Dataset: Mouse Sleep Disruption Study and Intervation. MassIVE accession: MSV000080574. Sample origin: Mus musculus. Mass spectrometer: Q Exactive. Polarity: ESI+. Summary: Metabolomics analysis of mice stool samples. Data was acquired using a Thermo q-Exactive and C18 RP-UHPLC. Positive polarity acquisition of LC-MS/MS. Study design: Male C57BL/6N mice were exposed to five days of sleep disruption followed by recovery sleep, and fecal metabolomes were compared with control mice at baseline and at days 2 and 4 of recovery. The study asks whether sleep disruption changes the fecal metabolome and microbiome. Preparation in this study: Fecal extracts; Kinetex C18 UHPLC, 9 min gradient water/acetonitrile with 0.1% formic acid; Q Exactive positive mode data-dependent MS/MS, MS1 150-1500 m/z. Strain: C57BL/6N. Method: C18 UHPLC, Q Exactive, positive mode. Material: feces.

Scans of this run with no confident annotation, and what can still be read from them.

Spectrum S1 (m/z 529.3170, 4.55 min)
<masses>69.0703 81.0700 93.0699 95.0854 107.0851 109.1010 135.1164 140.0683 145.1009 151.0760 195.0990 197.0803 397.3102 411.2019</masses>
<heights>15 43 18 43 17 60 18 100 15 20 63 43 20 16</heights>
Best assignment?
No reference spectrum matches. No confident formula. Low-mass fragments fit 145.1009 C11H13+, 135.1164 C10H15+, 109.1010 C8H13+, 107.0851 C8H11+, 95.0854 C7H11+, 93.0699 C7H9+, 81.0700 C6H9+, 69.0703 C5H9+.

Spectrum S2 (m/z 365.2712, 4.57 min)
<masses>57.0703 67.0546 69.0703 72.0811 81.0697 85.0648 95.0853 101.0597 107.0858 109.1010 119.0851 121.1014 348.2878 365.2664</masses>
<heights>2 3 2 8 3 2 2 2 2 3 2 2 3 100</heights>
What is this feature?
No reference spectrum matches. No confident formula. Low-mass fragments fit 121.1014 C9H13+, 119.0851 C9H11+, 109.1010 C8H13+, 107.0858 C8H11+, 95.0853 C7H11+, 81.0697 C6H9+, 72.0811 C4H10N+, 69.0703 C5H9+, 67.0546 C5H7+, 57.0703 C4H9+.

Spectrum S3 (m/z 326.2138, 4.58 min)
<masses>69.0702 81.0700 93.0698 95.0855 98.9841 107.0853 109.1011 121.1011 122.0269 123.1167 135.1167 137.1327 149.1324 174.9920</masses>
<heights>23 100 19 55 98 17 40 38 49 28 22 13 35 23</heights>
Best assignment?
[M+H]+ of C18H31NO2S; best candidate, uncertain: S-farnesylcysteine, CC(C)=CCCC(C)=CCCC(C)=CCSCC(N)C(=O)O. Class: Prenol lipids.
Peak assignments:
  149.1324 C11H17+ (loss of C7H15NO2S)
  137.1327 C10H17+ (loss of C8H15NO2S)
  135.1167 C10H15+ (loss of C8H17NO2S)
  123.1167 C9H15+
  122.0269 C3H8NO2S+
  121.1011 C9H13+
  109.1011 C8H13+
  107.0853 C8H11+
  95.0855 C7H11+
  93.0698 C7H9+
  81.0700 C6H9+
  69.0702 C5H9+
Ranked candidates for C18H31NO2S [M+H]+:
  70% S-farnesylcysteine, CC(C)=CCCC(C)=CCCC(C)=CCSCC(N)C(=O)O
  8% CC(C)=CCCC(C)=CCCC(C)=CCNC(CS)C(=O)O
  22% not listed

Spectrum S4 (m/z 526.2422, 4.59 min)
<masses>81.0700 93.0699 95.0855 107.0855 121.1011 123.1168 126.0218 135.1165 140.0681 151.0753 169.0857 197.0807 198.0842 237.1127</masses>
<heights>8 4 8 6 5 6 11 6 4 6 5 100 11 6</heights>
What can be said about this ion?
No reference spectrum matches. No confident formula. Low-mass fragments fit 135.1165 C10H15+, 123.1168 C9H15+, 121.1011 C9H13+, 107.0855 C8H11+, 95.0855 C7H11+, 81.0700 C6H9+.

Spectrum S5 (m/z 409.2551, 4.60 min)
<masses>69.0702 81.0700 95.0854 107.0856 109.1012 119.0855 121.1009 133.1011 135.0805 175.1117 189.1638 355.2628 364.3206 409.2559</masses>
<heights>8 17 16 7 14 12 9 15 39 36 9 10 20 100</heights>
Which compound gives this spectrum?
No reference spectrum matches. No confident formula. Low-mass fragments fit 133.1011 C10H13+, 121.1009 C9H13+, 119.0855 C9H11+, 109.1012 C8H13+, 107.0856 C8H11+, 95.0854 C7H11+, 81.0700 C6H9+, 69.0702 C5H9+.

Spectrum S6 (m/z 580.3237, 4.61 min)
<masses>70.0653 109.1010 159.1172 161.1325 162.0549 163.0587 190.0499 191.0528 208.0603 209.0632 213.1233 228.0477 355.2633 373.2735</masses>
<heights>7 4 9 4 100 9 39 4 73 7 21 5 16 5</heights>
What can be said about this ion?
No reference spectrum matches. No confident formula. Low-mass fragments fit 159.1172 C12H15+, 70.0653 C4H8N+.

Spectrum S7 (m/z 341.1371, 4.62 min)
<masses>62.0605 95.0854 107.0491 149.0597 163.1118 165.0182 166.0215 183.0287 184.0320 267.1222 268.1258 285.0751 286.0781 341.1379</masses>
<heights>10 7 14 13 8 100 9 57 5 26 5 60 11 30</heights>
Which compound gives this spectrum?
[M+H]+ of C20H20O5; probably 6-Prenylnaringenin, CC(C)=CCc1c(O)cc2c(c1O)C(=O)CC(c1ccc(O)cc1)O2 or a near isomer. Class: Flavonoids.
Peak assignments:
  341.1379 C20H21O5+ precursor
  285.0751 C16H13O5+ (loss of C4H8)
  183.0287 C8H7O5+ (loss of C12H14)
  165.0182 C8H5O4+ (loss of C12H16O)
  163.1118 C11H15O+ (loss of C9H6O4)
  149.0597 C9H9O2+ (loss of C11H12O3)
  107.0491 C7H7O+
  95.0854 C7H11+
Ranked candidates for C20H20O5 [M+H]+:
  30% 8-Prenylnaringenin, CC(C)=CCc1c(O)cc(O)c2c1OC(c1ccc(O)cc1)CC2=O
  21% 6-Prenylnaringenin, CC(C)=CCc1c(O)cc2c(c1O)C(=O)CC(c1ccc(O)cc1)O2
  49% not listed

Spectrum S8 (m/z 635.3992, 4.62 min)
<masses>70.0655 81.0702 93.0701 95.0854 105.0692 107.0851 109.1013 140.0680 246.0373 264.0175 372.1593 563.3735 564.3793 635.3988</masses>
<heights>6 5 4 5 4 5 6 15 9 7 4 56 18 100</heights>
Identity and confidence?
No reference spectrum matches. No confident formula. Low-mass fragments fit 109.1013 C8H13+, 107.0851 C8H11+, 105.0692 C8H9+, 95.0854 C7H11+, 93.0701 C7H9+, 81.0702 C6H9+, 70.0655 C4H8N+.

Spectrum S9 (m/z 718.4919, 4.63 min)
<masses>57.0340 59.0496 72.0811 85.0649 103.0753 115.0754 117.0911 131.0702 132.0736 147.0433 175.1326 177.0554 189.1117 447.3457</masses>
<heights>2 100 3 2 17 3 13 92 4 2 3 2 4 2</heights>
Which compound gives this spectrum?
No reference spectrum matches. Candidate ion formulas, none certain: C41H68NO9+, score 0.09. Low-mass fragments fit 59.0496 C3H7O+.

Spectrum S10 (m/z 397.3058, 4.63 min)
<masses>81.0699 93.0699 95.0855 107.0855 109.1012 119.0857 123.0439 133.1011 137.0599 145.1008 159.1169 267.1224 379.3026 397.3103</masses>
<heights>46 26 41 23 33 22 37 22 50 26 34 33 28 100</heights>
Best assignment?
Tentative composition C27H41O2+.
Peak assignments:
  397.3103 C27H41O2+ precursor
  159.1169 C12H15+
  145.1008 C11H13+
  137.0599 C8H9O2+
  133.1011 C10H13+
  123.0439 C7H7O2+
  119.0857 C9H11+
  109.1012 C8H13+
  107.0855 C8H11+
  95.0855 C7H11+
  93.0699 C7H9+
  81.0699 C6H9+

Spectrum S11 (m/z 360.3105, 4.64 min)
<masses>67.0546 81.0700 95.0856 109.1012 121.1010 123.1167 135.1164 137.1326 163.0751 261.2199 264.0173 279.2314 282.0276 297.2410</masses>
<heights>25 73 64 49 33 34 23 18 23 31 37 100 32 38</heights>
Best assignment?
C20H42NO4+; most likely C20H38O4 as [M+NH4]+. No structure assigned.
Peak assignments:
  297.2410 C18H33O3+ (loss of C2H9NO)
  279.2314 C18H31O2+ (loss of C2H11NO2)
  261.2199 C18H29O+ (loss of C2H13NO3)
  137.1326 C10H17+
  135.1164 C10H15+
  123.1167 C9H15+
  121.1010 C9H13+
  109.1012 C8H13+
  95.0856 C7H11+
  81.0700 C6H9+
  67.0546 C5H7+

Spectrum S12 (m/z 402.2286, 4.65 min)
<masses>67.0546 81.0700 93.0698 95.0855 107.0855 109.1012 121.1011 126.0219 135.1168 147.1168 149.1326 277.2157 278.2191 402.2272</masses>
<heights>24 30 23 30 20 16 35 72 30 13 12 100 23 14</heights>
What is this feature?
Tentatively the lipid FA 18:3;O amide of taurine (C20H35NO5S, [M+H]+).
Peak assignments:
  402.2272 C20H36NO5S+ precursor
  277.2157 C18H29O2+ (loss of C2H7NO3S)
  149.1326 C11H17+
  147.1168 C11H15+
  135.1168 C10H15+
  126.0219 C2H8NO3S+
  121.1011 C9H13+
  109.1012 C8H13+
  107.0855 C8H11+
  95.0855 C7H11+
  93.0698 C7H9+
  81.0700 C6H9+
  67.0546 C5H7+

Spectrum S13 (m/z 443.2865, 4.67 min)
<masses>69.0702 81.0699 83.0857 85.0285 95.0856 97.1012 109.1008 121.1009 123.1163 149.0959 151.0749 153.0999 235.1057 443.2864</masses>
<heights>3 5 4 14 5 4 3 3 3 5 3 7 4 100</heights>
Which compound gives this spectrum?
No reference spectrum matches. No confident formula. Low-mass fragments fit 123.1163 C9H15+, 121.1009 C9H13+, 109.1008 C8H13+, 97.1012 C7H13+, 95.0856 C7H11+, 85.0285 C4H5O2+, 83.0857 C6H11+, 81.0699 C6H9+, 69.0702 C5H9+.

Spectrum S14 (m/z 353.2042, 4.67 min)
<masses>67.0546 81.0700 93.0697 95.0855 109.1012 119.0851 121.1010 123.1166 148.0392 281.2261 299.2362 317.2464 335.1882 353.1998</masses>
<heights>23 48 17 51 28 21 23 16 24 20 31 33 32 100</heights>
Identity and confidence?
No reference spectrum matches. No confident formula. Low-mass fragments fit 123.1166 C9H15+, 121.1010 C9H13+, 119.0851 C9H11+, 109.1012 C8H13+, 95.0855 C7H11+, 93.0697 C7H9+, 81.0700 C6H9+, 67.0546 C5H7+.

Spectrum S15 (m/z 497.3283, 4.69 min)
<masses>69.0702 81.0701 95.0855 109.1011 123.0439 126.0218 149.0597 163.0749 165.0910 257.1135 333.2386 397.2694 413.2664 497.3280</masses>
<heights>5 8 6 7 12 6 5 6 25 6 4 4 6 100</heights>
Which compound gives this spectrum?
Tentative composition C31H45O5+. This scan alone may not settle the call.
Peak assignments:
  497.3280 C31H45O5+ precursor
  413.2664 C26H37O4+ (loss of C5H8O)
  165.0910 C10H13O2+
  163.0749 C10H11O2+
  149.0597 C9H9O2+
  123.0439 C7H7O2+
  109.1011 C8H13+
  95.0855 C7H11+
  81.0701 C6H9+
  69.0702 C5H9+

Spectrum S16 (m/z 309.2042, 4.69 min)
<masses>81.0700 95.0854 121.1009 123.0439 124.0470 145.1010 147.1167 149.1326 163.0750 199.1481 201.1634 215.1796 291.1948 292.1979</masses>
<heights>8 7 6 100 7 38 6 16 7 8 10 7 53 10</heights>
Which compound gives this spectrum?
Tentative composition C18H29O4+. This scan alone may not settle the call.
Peak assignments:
  291.1948 C18H27O3+ (loss of H2O)
  215.1796 C16H23+ (loss of C2H6O4)
  201.1634 C15H21+ (loss of C3H8O4)
  199.1481 C15H19+ (loss of C3H10O4)
  163.0750 C10H11O2+ (loss of C8H18O2)
  149.1326 C11H17+ (loss of C7H12O4)
  147.1167 C11H15+ (loss of C7H14O4)
  145.1010 C11H13+ (loss of C7H16O4)
  123.0439 C7H7O2+ (loss of C11H22O2)
  121.1009 C9H13+ (loss of C9H16O4)
  95.0854 C7H11+
  81.0700 C6H9+

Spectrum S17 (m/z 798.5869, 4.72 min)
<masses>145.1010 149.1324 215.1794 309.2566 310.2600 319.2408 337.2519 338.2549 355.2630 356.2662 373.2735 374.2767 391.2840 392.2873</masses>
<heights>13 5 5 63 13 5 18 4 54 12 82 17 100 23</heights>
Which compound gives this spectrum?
[2M+NH4]+ of C24H38O4; probably 12-Ketolithocholic acid, CC(CCC(=O)O)C1CCC2C3CCC4CC(O)CCC4(C)C3CC(=O)C12C or a near isomer. Class: Steroids and steroid derivatives. This ion alone may not settle the call.
Peak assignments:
  391.2840 C24H39O4+
  373.2735 C24H37O3+
  355.2630 C24H35O2+
  337.2519 C24H33O+
  319.2408 C24H31+
  309.2566 C23H33+
  215.1794 C16H23+
  149.1324 C11H17+
  145.1010 C11H13+

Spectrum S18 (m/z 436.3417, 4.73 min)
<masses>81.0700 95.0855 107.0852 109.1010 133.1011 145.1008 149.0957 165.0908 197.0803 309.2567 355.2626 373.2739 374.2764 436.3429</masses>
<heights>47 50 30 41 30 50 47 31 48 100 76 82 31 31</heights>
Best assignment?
C26H46NO4+; most likely C26H42O4 as [M+NH4]+. No structure assigned. Class: Steroids and steroid derivatives.
Peak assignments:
  436.3429 C26H46NO4+ precursor
  373.2739 C24H37O3+ (loss of C2H9NO)
  355.2626 C24H35O2+ (loss of C2H11NO2)
  309.2567 C23H33+ (loss of C3H13NO4)
  197.0803 C10H13O4+
  165.0908 C10H13O2+
  149.0957 C10H13O+
  145.1008 C11H13+
  133.1011 C10H13+
  109.1010 C8H13+
  107.0852 C8H11+
  95.0855 C7H11+
  81.0700 C6H9+
Ranked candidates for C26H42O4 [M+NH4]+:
  13% CCOC(=O)CCC(C)C1CCC2C3CCC4CC(O)CCC4(C)C3CC(=O)C12C (in silico)
  6% COC(=O)CCC(C)C1CCC2C3CCC4CC(OC)CCC4(C)C3CC(=O)C12C
  81% not listed

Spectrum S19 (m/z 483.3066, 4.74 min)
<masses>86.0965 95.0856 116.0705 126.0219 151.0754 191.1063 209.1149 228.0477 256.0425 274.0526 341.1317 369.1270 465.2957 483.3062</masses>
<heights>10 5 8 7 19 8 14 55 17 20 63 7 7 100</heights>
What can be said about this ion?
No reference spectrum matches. No confident formula. Precursor loses H2O to 465.2957. Low-mass fragments fit 116.0705 C5H10NO2+, 95.0856 C7H11+, 86.0965 C5H12N+. Commonly read as 86.0965 (leucine or isoleucine immonium), though other structures fit.

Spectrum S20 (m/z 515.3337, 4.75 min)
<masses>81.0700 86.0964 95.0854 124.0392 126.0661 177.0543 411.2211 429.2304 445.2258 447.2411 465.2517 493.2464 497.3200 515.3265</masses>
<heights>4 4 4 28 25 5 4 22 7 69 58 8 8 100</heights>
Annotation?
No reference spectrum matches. No confident formula. Low-mass fragments fit 95.0854 C7H11+, 86.0964 C5H12N+, 81.0700 C6H9+.

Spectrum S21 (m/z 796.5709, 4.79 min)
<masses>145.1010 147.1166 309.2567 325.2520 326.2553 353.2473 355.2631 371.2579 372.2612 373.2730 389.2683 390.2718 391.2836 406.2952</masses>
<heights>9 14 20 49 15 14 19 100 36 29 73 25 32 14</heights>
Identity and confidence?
Tentative composition C48H78NO8+.
Peak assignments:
  406.2952 C24H40NO4+
  391.2836 C24H39O4+
  389.2683 C24H37O4+
  373.2730 C24H37O3+
  371.2579 C24H35O3+
  355.2631 C24H35O2+
  353.2473 C24H33O2+
  325.2520 C23H33O+
  309.2567 C23H33+
  147.1166 C11H15+
  145.1010 C11H13+
Ranked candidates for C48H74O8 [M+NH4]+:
  13% CC(CCC(=O)O)C1CCC2C3CCC4CC(OC(=O)CCC(C)C5CCC6C7C(O)CC8CC(O)CCC8(C)C7CC(=O)C56C)CCC4(C)C3CC(=O)C12C (in silico)
  87% not listed

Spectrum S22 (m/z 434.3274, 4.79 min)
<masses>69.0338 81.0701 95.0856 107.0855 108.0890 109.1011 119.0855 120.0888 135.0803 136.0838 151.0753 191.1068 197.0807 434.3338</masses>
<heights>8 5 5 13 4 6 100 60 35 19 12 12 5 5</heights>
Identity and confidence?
The ion is C26H44NO4+. This scan alone may not settle the call.
Peak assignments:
  197.0807 C10H13O4+
  191.1068 C12H15O2+
  151.0753 C9H11O2+
  135.0803 C9H11O+
  119.0855 C9H11+
  109.1011 C8H13+
  107.0855 C8H11+
  95.0856 C7H11+
  81.0701 C6H9+
  69.0338 C4H5O+

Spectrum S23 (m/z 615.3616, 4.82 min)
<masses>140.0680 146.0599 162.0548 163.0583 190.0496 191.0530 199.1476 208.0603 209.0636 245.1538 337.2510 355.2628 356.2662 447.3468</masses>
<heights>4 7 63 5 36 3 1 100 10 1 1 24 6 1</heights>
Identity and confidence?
Tentative composition C34H51N2O8+. Class: Steroids and steroid derivatives.
Peak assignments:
  355.2628 C24H35O2+
  208.0603 C10H10NO4+
  190.0496 C10H8NO3+
  162.0548 C9H8NO2+
  146.0599 C9H8NO+

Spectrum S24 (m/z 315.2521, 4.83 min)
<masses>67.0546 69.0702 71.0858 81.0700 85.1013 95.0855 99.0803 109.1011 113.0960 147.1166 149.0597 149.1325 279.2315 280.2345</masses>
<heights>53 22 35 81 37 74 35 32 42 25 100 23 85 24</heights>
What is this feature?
The ion is C18H35O4+.
Peak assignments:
  279.2315 C18H31O2+ (loss of 2 H2O)
  149.1325 C11H17+ (loss of C7H18O4)
  147.1166 C11H15+ (loss of C7H20O4)
  113.0960 C7H13O+
  109.1011 C8H13+
  99.0803 C6H11O+
  95.0855 C7H11+
  85.1013 C6H13+
  81.0700 C6H9+
  71.0858 C5H11+
  69.0702 C5H9+
  67.0546 C5H7+

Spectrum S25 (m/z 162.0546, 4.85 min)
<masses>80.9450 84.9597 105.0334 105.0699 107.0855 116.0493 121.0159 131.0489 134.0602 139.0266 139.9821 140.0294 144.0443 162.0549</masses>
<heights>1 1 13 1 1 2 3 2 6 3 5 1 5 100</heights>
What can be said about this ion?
C9H8NO2+; most likely C9H7NO2 as [M+H]+. No structure assigned.
Peak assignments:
  162.0549 C9H8NO2+ precursor
  144.0443 C9H6NO+ (loss of H2O)
  134.0602 C8H8NO+ (loss of CO)
  116.0493 C8H6N+ (loss of CH2O2)
  105.0334 C7H5O+ (loss of C2H3NO)
Ranked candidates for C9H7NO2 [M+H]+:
  8% 2-methyl-3H-4,7-epoxyisoindol-1-one, CN1Cc2c(c3ccc2o3)C1=O
  5% 2-phenyloxazol-5(4H)-one, O=C1CN=C(c2ccccc2)O1
  4% Quinoline-4,8-diol, Oc1ccnc2c(O)cccc12
  83% not listed

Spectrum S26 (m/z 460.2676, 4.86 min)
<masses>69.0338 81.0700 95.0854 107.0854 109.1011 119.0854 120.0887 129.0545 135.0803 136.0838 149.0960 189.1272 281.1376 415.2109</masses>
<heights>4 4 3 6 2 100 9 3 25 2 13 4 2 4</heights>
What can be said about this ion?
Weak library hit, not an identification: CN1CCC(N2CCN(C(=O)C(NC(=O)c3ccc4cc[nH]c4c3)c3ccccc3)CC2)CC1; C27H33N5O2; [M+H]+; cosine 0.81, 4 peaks. No confident formula. Low-mass fragments fit 119.0854 C9H11+, 107.0854 C8H11+.

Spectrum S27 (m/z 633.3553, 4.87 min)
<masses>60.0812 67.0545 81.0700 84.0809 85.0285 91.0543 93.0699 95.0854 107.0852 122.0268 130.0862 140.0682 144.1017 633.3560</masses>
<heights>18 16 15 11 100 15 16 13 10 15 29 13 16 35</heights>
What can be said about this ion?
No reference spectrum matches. No confident formula. Low-mass fragments fit 107.0852 C8H11+, 95.0854 C7H11+, 93.0699 C7H9+, 91.0543 C7H7+, 85.0285 C4H5O2+, 84.0809 C5H10N+, 81.0700 C6H9+, 67.0545 C5H7+, 60.0812 C3H10N+. Commonly read as 85.0285 (the acylcarnitine marker), though other structures fit.

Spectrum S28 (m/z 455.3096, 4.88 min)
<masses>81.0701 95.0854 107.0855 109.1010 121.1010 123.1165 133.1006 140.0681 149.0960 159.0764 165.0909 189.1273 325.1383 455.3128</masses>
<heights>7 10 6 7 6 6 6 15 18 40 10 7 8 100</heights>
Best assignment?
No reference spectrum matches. No confident formula. Low-mass fragments fit 133.1006 C10H13+, 123.1165 C9H15+, 121.1010 C9H13+, 109.1010 C8H13+, 107.0855 C8H11+, 95.0854 C7H11+, 81.0701 C6H9+.

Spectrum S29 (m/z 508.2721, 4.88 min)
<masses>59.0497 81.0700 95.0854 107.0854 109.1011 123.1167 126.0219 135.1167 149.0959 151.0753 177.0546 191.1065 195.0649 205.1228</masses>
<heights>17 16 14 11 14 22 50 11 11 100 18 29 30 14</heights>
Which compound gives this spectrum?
C27H42NO6S+; most likely C27H41NO6S as [M+H]+. No structure assigned. Class: Prenol lipids.
Peak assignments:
  205.1228 C13H17O2+
  195.0649 C10H11O4+
  191.1065 C12H15O2+
  177.0546 C10H9O3+
  151.0753 C9H11O2+
  149.0959 C10H13O+
  135.1167 C10H15+
  126.0219 C2H8NO3S+
  123.1167 C9H15+
  109.1011 C8H13+
  107.0854 C8H11+
  95.0854 C7H11+
  81.0700 C6H9+
  59.0497 C3H7O+
Ranked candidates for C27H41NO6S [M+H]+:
  21% CC(=CCCC1(C)CCc2cc(O)c(C)c(C)c2O1)CCC=C(C)CCC(=O)NCCS(=O)(=O)O (in silico)
  79% not listed
